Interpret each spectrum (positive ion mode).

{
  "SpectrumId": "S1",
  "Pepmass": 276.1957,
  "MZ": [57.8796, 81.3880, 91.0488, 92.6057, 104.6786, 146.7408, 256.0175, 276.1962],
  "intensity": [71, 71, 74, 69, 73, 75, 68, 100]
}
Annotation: The ion is C17H26NO2+. This scan alone may not settle the call. Some main peaks are unassigned, so the spectrum may be mixed. RT 24.5 min. Collision energy 23.

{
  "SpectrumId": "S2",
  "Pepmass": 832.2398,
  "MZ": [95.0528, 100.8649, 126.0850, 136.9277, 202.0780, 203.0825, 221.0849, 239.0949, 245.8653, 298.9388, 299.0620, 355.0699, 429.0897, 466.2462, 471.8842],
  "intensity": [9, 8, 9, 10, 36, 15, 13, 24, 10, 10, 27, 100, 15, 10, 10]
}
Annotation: Likely siloxane background ion. This scan alone may not settle the call. Estimated probability 0.93. RT 24.5 min. Collision energy 23.

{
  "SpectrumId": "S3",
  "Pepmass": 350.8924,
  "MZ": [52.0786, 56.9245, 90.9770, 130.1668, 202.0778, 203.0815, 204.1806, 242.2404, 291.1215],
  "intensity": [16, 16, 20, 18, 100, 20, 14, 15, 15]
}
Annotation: Likely inorganic or metal-containing ion. This scan alone may not settle the call. Estimated probability 0.78. RT 24.5 min. Collision energy 23.

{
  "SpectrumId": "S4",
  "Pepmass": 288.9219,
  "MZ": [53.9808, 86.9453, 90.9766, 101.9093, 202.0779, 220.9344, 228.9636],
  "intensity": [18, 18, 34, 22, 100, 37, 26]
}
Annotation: Likely inorganic or metal-containing ion. Estimated probability 0.80. RT 24.6 min. Collision energy 23.

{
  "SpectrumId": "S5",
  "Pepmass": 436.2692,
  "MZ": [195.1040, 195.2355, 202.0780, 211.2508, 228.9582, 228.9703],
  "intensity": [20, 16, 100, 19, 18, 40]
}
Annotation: Tentative composition C24H38NO6+. This scan alone may not settle the call. Estimated probability 0.75. RT 24.6 min. Collision energy 23.

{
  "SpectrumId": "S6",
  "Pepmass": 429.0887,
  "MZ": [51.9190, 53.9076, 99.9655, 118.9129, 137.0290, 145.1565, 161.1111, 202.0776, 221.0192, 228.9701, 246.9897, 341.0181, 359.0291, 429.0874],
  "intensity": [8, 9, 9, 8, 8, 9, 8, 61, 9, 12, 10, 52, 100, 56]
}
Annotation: Likely siloxane background ion. Estimated probability 0.95. RT 24.6 min. Collision energy 23.

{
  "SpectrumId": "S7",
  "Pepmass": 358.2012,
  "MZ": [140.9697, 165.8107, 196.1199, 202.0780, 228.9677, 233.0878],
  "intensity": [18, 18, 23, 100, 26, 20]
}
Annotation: The ion is C21H28NO4+. This scan alone may not settle the call. Some main peaks are unassigned, so the spectrum may be mixed. RT 24.6 min. Collision energy 23.

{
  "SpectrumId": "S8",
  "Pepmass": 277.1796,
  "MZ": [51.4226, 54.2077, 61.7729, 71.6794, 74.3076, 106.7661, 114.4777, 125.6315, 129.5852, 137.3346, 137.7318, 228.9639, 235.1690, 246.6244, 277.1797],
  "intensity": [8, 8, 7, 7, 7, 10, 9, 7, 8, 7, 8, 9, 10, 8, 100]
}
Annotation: Precursor loses C2H2O to 235.1690. Tentative composition C17H25O3+. This scan alone may not settle the call. RT 24.6 min. Collision energy 23.

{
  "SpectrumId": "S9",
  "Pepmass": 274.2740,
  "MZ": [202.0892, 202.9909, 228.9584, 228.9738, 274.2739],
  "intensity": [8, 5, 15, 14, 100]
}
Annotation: Tentative composition C16H36NO2+. RT 24.7 min. Collision energy 23.

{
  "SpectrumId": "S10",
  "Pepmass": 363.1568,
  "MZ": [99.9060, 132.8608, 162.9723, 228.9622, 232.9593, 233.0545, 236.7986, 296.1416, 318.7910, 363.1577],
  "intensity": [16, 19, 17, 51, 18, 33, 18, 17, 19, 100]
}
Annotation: Tentative composition C21H24NaO4+. Another ion of the same compound would help confirm this. Some main peaks are unassigned, so the spectrum may be mixed. RT 24.7 min. Collision energy 23.

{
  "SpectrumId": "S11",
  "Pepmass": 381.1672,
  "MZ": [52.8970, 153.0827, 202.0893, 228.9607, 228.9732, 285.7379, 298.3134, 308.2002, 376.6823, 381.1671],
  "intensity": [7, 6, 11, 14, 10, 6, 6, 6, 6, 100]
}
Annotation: Tentative composition C21H26NaO5+. Another ion of the same compound would help confirm this. RT 24.7 min. Collision energy 23.

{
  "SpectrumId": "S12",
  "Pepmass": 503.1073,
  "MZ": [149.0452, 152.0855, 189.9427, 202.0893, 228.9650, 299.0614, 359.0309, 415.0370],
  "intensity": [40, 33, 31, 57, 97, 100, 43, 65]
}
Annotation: Likely siloxane background ion. Estimated probability 0.95. RT 24.8 min. Collision energy 23.

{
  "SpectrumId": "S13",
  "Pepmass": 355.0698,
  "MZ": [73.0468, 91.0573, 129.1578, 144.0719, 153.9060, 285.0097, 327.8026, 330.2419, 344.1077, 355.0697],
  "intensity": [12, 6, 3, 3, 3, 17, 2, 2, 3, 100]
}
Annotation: Likely siloxane background ion. Estimated probability 0.95. RT 24.8 min. Collision energy 23.

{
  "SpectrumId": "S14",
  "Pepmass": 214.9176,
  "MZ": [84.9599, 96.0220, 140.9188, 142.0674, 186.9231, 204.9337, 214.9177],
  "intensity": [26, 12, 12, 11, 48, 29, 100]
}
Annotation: Likely inorganic or metal-containing ion. Estimated probability 0.80. RT 24.8 min. Collision energy 23.

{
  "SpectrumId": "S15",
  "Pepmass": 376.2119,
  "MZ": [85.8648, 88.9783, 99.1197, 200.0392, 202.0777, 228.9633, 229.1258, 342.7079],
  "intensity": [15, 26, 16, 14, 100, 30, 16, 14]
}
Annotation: Tentative composition C21H30NO5+. This scan alone may not settle the call. Some main peaks are unassigned, so the spectrum may be mixed. RT 24.8 min. Collision energy 23.

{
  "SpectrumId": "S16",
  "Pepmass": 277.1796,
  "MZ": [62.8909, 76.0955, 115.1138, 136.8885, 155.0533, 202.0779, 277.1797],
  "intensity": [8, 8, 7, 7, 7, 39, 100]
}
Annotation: Tentative composition C17H25O3+. This scan alone may not settle the call. RT 24.8 min. Collision energy 23.

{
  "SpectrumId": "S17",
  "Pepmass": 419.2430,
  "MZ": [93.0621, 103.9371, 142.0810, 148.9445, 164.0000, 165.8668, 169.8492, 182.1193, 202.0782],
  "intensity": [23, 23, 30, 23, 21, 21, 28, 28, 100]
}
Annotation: Tentative composition C24H35O6+. Another ion of the same compound would help confirm this. Some main peaks are unassigned, so the spectrum may be mixed. The spectrum may be mixed. RT 24.8 min. Collision energy 23.

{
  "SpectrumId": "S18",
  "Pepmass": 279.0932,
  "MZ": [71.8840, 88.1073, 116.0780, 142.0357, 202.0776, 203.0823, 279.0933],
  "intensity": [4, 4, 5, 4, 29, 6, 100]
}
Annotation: Tentative composition C18H16OP+. This scan alone may not settle the call. RT 24.8 min. Collision energy 23.

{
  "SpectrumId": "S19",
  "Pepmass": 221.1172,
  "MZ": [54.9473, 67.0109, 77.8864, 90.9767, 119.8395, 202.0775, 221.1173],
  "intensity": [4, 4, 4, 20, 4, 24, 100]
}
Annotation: Tentative composition C13H17O3+. Possibly formed in the source. RT 24.8 min. Collision energy 23.

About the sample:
Sample origin: Homo sapiens
Mass spectrometer: Thermo Orbitrap Exploris 240
Preparation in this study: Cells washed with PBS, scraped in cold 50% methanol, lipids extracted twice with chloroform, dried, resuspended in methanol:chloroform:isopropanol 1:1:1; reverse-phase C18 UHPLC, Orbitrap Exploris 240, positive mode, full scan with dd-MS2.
Strain: HFF-hTERT fibroblasts
Time: 72 hours post infection
Treatment: mock infection
Material: cultured fibroblast cells
Sample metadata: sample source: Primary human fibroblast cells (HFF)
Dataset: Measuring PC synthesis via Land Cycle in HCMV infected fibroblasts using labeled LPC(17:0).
